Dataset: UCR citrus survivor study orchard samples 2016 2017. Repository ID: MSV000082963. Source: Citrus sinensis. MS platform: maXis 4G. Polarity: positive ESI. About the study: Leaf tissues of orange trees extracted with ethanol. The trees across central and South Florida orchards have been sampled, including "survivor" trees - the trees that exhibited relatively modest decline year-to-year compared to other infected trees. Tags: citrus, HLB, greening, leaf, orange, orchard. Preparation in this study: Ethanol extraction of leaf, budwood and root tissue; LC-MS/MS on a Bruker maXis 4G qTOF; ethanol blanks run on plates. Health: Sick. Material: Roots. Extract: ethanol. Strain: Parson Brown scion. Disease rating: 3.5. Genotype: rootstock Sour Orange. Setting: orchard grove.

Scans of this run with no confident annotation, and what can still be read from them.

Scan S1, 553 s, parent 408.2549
121.029 = 18 C7H5O2+
149.028 = 3
167.034 = 3
173.098 = 4 C12H13O+
180.070 = 3
187.043 = 3
187.076 = 60 C12H11O2+
229.789 = 4
246.113 = 20 C14H16NO3+ (C12H18 lost)
311.193 = 5
329.201 = 7
335.218 = 5
379.217 = 4
408.255 = 100 precursor
Ion formula probably C26H34NO3+. This scan alone may not settle the call. Confidence 0.80.

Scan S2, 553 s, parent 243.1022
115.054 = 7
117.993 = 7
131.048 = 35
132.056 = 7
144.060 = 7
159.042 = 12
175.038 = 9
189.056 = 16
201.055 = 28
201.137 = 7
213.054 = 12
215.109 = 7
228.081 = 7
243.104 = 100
Composition C15H15O3+; not identified further.

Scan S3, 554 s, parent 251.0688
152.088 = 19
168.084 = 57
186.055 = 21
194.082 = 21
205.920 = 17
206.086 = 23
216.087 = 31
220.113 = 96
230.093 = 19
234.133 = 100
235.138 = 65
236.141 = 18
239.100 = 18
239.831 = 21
Ion formula probably C14H12NaO3+. This ion alone may not settle the call.

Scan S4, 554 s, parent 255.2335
83.084 = 15
85.102 = 21 C6H13+ (C10H18O2 lost)
95.085 = 26 C7H11+ (C9H20O2 lost)
97.103 = 11 C7H13+ (C9H18O2 lost)
99.081 = 23 C6H11O+ (C10H20O lost)
121.102 = 16 C9H13+ (C7H18O2 lost)
125.097 = 21 C8H13O+ (C8H18O lost)
135.118 = 23 C10H15+ (C6H16O2 lost)
139.113 = 29 C9H15O+ (C7H16O lost)
153.126 = 15
164.155 = 25
219.210 = 50 C16H27+ (2 H2O lost)
237.222 = 100 C16H29O+ (H2O lost)
255.235 = 17 precursor
Probably FA 16:1, C16H30O2, as [M+H]+. Confidence 0.80.

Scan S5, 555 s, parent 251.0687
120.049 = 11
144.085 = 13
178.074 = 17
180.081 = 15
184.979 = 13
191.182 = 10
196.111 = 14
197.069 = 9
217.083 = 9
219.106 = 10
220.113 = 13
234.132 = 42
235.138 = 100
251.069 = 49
Composition C14H12NaO3+; not identified further. This ion alone may not settle the call.

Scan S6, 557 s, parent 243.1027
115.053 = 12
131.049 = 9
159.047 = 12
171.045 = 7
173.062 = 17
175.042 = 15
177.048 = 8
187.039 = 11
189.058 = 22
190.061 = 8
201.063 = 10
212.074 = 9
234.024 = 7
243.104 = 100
Ion formula probably C15H15O3+.

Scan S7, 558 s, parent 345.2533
183.114 = 100 C9H15N2O2+ (C12H18 lost)
221.071 = 5
229.090 = 4
243.099 = 5
243.171 = 5
290.088 = 5
299.099 = 12
303.051 = 4
308.097 = 31
308.325 = 5
311.915 = 5
313.138 = 4
317.109 = 6
345.250 = 19
Ion formula probably C21H33N2O2+. Confidence 0.58.

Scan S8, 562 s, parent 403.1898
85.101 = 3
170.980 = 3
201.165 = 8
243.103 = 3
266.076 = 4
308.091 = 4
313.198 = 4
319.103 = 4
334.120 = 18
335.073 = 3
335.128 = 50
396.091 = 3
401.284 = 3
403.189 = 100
Composition C24H28NaO4+; not identified further. This scan alone may not settle the call.
